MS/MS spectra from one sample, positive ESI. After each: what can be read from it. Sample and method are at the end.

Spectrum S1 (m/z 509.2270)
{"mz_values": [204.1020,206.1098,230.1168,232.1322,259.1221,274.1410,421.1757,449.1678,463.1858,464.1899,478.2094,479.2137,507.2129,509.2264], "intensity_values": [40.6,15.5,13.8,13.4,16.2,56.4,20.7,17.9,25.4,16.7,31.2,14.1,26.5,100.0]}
Mass differences fit C2H6O to 463.1858. Ranked ion formulas (unconfirmed): C28H33N2O7+, score 0.28. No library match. RT 3.1 min.

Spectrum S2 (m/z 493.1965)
{"mz_values": [176.0653,204.1001,224.1043,256.1287,259.1186,272.1286,274.1433,275.1434,382.1285,383.1244,406.1332,415.1057,491.1779,493.1961], "intensity_values": [10.8,11.8,22.4,9.8,20.6,13.2,100.0,17.2,9.6,9.6,12.4,9.2,21.4,90.4], "ion": ["","","C12H16O4+•","","C15H17NO3+•","C16H18NO3+","C16H20NO3+","C20H19O+","C21H20NO6+","C20H19N2O6+","","","","C27H29N2O7+ (precursor)"]}
Tentative composition C27H29N2O7+. RT 3.2 min.

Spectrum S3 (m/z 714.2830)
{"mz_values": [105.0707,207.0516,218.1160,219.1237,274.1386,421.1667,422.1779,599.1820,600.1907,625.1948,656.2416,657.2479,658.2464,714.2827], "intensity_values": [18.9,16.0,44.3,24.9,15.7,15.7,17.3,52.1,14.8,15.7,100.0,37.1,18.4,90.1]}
No formula scored well. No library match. RT 3.4 min.

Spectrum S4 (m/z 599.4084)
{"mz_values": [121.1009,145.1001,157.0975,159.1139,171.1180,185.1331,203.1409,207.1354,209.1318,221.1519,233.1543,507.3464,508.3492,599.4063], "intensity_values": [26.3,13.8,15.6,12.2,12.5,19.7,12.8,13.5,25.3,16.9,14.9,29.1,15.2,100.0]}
The ion is C40H55O4+. RT 4.8 min.

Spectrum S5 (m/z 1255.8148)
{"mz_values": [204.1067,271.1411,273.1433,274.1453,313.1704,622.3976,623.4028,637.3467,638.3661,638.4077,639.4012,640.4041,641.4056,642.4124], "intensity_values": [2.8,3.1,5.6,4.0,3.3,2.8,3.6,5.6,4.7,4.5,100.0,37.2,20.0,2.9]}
Tentative composition C80H112NaO10+. Another ion of the same compound would help confirm this. Some main peaks are unassigned, so the spectrum may be mixed. RT 6.5 min.

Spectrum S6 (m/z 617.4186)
{"mz_values": [109.1005,119.0852,121.1013,135.0802,145.0998,147.0798,167.1064,199.1471,233.1524,429.2777,582.4006,599.4077,600.4141,617.4174], "intensity_values": [100.0,29.5,22.3,23.5,33.6,28.5,27.2,24.5,27.5,29.4,24.8,55.4,29.6,34.5], "ion": ["C8H13+","C9H11+","C9H13+","C9H11O+","C11H13+","C10H11O+","C10H15O2+","C15H19+","C15H21O2+","C30H37O2+","","C40H55O4+ (H2O lost)","C40H56O4+•","C40H57O5+ (precursor)"]}
Tentative composition C40H57O5+. Likely class: Prenol lipids. RT 6.5 min.
Candidates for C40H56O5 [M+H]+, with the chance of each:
0.20 Fucoxanthinol, CC(C=C=C1C(C)(C)CC(O)CC1(C)O)=CC=CC(C)=CC=CC=C(C)C=CC=C(C)C(=O)CC12OC1(C)CC(O)CC2(C)C
0.06 Cyclomytiloxanthin, CC(C=CC=C(C)C=CC12OC(CC1(C)C)CC2(C)O)=CC=CC=C(C)C=CC=C(C)C(O)=CC(=O)C1(C)CC(O)CC1(C)C
0.04 Allenicmytiloxanthin, CC(C=C=C1C(C)(C)CC(O)CC1(C)O)=CC=CC(C)=CC=CC=C(C)C=CC=C(C)C(O)=CC(=O)C1(C)CC(O)CC1(C)C
0.03 CC(C=CC=C(C)C=CC12OC(CC1(C)C)CC2(C)O)=CC=CC=C(C)C=CC=C(C)C(O)=CC(=O)C1(C)CCC(O)C1(C)C
0.67 other

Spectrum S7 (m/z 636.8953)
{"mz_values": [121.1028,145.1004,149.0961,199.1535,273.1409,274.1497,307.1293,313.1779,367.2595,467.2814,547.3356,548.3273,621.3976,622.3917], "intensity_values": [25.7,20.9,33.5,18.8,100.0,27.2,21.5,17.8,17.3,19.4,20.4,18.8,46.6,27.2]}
Low-mass fragments fit 149.0961 C10H13O+, 145.1004 C11H13+. No formula scored well. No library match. RT 6.5 min.

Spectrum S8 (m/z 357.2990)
{"mz_values": [117.0545,118.0576,151.0617,157.1029,161.1295,247.2469,251.1408,263.2362,291.2478,339.2867,357.2993], "intensity_values": [100.0,9.1,6.9,5.6,6.3,5.2,6.8,4.8,5.6,5.4,86.9], "ion": ["C5H9O3+","","","","","","","C18H31O+ (C3H10O3 lost)","","C21H39O3+ (H2O lost)","C21H41O4+ (precursor)"]}
Tentative composition C21H41O4+. RT 7.1 min.

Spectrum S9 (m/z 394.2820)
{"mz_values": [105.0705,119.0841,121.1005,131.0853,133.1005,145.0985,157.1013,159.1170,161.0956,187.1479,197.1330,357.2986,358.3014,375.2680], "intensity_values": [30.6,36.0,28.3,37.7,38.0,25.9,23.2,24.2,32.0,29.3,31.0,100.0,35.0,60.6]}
Low-mass fragments fit 159.1170 C12H15+, 157.1013 C12H13+, 133.1005 C10H13+, 131.0853 C10H11+, 121.1005 C9H13+. No formula scored well. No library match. RT 7.1 min.

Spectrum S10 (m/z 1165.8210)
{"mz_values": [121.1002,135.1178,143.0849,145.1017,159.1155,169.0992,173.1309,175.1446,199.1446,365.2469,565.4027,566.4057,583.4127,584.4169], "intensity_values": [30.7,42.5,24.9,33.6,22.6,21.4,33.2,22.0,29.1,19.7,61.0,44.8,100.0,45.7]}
Possibly a dimer of the ion at 583.4127. Low-mass fragments fit 159.1155 C12H15+, 143.0849 C11H11+, 121.1002 C9H13+. No formula scored well. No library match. RT 7.2 min.

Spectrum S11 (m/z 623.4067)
{"mz_values": [145.1004,149.1319,173.1289,189.0801,259.1241,283.1668,295.1670,321.1843,484.2757,531.3298,549.3375,605.3977,621.3722,623.4056], "intensity_values": [4.4,3.4,2.9,2.8,5.2,2.5,4.9,3.4,2.4,4.2,3.4,3.5,3.1,100.0], "ion": ["C11H13+","C11H17+","","","","","","C22H25O2+","","","","C40H54NaO3+ (H2O lost)","","C40H56NaO4+ (precursor)"]}
Tentative composition C40H56NaO4+. RT 7.4 min.
Candidates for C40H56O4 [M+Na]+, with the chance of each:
0.32 violaxanthin, CC(C=CC=C(C)C=CC12OC1(C)CC(O)CC2(C)C)=CC=CC=C(C)C=CC=C(C)C=CC12OC1(C)CC(O)CC2(C)C
0.06 9'-cis-neoxanthin, CC(C=C=C1C(C)(C)CC(O)CC1(C)O)=CC=CC(C)=CC=CC=C(C)C=CC=C(C)C=CC12OC1(C)CC(O)CC2(C)C
0.62 other

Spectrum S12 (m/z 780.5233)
{"mz_values": [109.1003,121.0997,133.1031,147.1169,171.1172,259.2075,261.2166,307.2265,315.2303,333.2387,491.2635,583.4348,584.4349,585.4386], "intensity_values": [17.8,16.9,18.3,21.5,17.2,22.4,15.1,24.5,21.1,17.8,32.0,100.0,37.8,16.9], "ion": ["C8H13+","","","C11H15+","C13H15+","","","C19H31O3+","C21H31O2+","","C27H39O8+","C37H59O5+","C29H62NO10+",""]}
Tentative composition C43H74NO11+. RT 7.9 min.

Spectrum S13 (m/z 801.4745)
{"mz_values": [307.2254,385.1805,491.2627,492.2670,505.2368,533.2770,563.2824,577.2991,619.3448,755.4326,756.4387,783.4634,799.4541,801.4766], "intensity_values": [7.6,9.4,28.1,13.4,6.9,9.0,9.8,7.6,8.0,42.4,29.3,8.6,12.3,100.0], "ion": ["C19H31O3+","","C27H39O8+","","C25H38NaO9+","","","","","C41H64NaO11+ (C2H6O lost)","C41H65NaO11+•","C43H68NaO11+ (H2O lost)","","C43H70NaO12+ (precursor)"]}
Tentative composition C43H70NaO12+. RT 8.0 min.

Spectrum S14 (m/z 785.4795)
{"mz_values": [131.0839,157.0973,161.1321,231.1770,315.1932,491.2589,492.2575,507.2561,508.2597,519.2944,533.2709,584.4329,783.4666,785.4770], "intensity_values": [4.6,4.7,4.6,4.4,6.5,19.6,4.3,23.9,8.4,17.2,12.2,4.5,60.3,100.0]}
Low-mass fragments fit 161.1321 C12H17+. No formula scored well. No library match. RT 8.2 min.

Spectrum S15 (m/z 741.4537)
{"mz_values": [121.1022,162.1422,175.1481,204.1020,215.1762,307.2256,395.2408,396.2425,397.2450,404.0677,417.2246,491.2587,583.4437,741.4523], "intensity_values": [3.9,2.6,2.9,4.1,2.8,3.3,4.9,3.1,2.5,2.6,2.6,5.5,4.2,100.0], "ion": ["","","C13H19+","","","C19H31O3+","","","","","","C25H40NaO8+","C39H60NaO2+","C41H66NaO10+ (precursor)"]}
Tentative composition C41H66NaO10+. RT 8.6 min.

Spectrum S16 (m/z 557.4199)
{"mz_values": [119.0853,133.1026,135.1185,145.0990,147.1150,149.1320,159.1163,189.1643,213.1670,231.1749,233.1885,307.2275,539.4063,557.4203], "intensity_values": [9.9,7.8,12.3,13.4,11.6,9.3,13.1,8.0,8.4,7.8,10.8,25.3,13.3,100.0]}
Tentative composition C35H57O5+. RT 8.9 min.

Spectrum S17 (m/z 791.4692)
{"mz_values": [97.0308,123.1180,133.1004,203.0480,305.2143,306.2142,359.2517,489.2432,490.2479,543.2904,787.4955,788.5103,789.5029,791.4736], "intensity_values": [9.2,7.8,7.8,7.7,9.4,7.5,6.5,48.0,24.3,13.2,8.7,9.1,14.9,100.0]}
Low-mass fragments fit 133.1004 C10H13+. No formula scored well. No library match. RT 9.1 min.

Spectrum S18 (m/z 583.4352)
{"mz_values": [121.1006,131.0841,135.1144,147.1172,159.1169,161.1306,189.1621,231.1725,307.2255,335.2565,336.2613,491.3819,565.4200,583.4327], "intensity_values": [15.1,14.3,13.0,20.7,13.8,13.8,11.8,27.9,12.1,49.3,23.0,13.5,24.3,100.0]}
Tentative composition C37H59O5+. RT 9.3 min.

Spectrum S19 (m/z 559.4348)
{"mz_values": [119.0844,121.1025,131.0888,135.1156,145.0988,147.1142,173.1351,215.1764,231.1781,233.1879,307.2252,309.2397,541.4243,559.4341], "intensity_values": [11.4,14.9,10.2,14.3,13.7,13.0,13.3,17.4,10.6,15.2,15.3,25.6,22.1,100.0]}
The ion is C35H59O5+. RT 9.3 min.

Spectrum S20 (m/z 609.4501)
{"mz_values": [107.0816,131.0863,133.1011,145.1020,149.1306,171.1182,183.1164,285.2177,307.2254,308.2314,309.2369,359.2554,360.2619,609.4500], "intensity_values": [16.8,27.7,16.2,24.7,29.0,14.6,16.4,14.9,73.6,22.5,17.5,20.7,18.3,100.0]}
Low-mass fragments fit 133.1011 C10H13+. No formula scored well. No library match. RT 9.5 min.

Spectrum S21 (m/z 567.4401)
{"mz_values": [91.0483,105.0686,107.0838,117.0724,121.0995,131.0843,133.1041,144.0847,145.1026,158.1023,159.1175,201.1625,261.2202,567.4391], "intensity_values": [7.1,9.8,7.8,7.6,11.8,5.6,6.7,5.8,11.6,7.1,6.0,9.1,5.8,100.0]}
Tentative composition C37H59O4+. Another ion of the same compound would help confirm this. RT 9.5 min.

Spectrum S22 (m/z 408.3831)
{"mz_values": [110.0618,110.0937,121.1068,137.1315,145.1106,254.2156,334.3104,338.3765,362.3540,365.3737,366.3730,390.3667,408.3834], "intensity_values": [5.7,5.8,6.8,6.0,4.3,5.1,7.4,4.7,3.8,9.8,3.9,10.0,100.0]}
Tentative composition C26H50NO2+. RT 9.6 min.

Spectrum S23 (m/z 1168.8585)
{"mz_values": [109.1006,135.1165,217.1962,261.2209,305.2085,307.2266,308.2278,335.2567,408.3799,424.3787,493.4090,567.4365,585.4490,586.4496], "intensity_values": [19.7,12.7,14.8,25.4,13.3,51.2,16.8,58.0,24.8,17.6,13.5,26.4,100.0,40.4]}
Low-mass fragments fit 135.1165 C10H15+, 109.1006 C8H13+. No formula scored well. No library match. RT 9.6 min.

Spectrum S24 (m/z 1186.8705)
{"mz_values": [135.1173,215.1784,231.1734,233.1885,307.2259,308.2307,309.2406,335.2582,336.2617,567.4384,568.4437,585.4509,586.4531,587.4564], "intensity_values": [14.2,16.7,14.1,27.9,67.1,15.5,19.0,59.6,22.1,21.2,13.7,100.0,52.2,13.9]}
No formula scored well. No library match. RT 9.6 min.

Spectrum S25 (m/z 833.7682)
{"mz_values": [107.0889,123.1151,307.2193,336.2577,391.3559,408.3834,409.3774,410.3948,426.3923,427.3955,428.4150,448.3690,586.4490,783.8561], "intensity_values": [8.8,9.5,7.8,8.5,9.8,100.0,13.3,11.8,54.2,16.6,9.3,7.8,7.0,8.5], "ion": ["","","","","C26H47O2+","C26H50NO2+","C25H49N2O2+","","C26H52NO3+","","","","",""]}
Tentative composition C52H101N2O5+. RT 9.8 min.

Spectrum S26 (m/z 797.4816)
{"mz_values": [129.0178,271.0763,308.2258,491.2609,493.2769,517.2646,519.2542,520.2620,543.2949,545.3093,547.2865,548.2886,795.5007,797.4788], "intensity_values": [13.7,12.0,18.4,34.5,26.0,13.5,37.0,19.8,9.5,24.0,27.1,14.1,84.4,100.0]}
No formula scored well. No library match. RT 9.8 min.

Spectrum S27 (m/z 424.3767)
{"mz_values": [105.0663,109.1012,131.0886,147.1138,322.2737,361.3443,378.3681,390.3453,391.3526,406.3656,407.3685,408.3781,409.3672,424.3795], "intensity_values": [6.2,4.5,4.6,5.2,6.2,4.9,9.2,4.8,10.6,100.0,27.9,14.2,10.2,8.0], "ion": ["","C8H13+","","","C20H36NO2+","C25H45O+ (CH5NO2 lost)","","","","C26H48NO2+ (H2O lost)","","","","C26H50NO3+ (precursor)"]}
Tentative composition C26H50NO3+. RT 10.0 min.

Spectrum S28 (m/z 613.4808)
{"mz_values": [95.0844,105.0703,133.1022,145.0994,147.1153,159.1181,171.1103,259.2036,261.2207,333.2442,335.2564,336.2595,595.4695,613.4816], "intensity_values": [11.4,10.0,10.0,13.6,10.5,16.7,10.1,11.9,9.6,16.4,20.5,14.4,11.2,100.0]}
Likely formula C39H64O5 ([M+H]+, ion C39H65O5+). RT 10.0 min.

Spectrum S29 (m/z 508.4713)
{"mz_values": [109.1013,208.2063,238.2514,250.0342,250.2511,251.2553,252.2526,258.2427,268.2642,478.4641,479.4617,490.4583,491.4608,508.4717], "intensity_values": [8.1,10.0,38.4,7.5,100.0,29.3,5.7,15.9,20.1,12.4,8.7,20.7,9.4,31.1], "ion": ["C8H13+","C14H26N+","C16H32N+","","C17H32N+","","","C15H32NO2+","","","","C32H60NO2+ (H2O lost)","","C32H62NO3+ (precursor)"]}
A weak lead: Cer 32:1;O3, C32H63NO4, [M+H-H2O]+. Another ion of the same compound would help confirm this. RT 10.1 min.

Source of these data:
Source: Alcyonacea (coral)
MS platform: maXis 4G
Preparation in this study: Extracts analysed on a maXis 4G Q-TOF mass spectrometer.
Study design: Extracts of coral samples and some cyanobacterial collections were profiled by LC-MS/MS for a GNPS molecular networking survey.
Material: coral extract
Method: maXis 4G, LC-MS/MS
Data set: SIO coral
Accession: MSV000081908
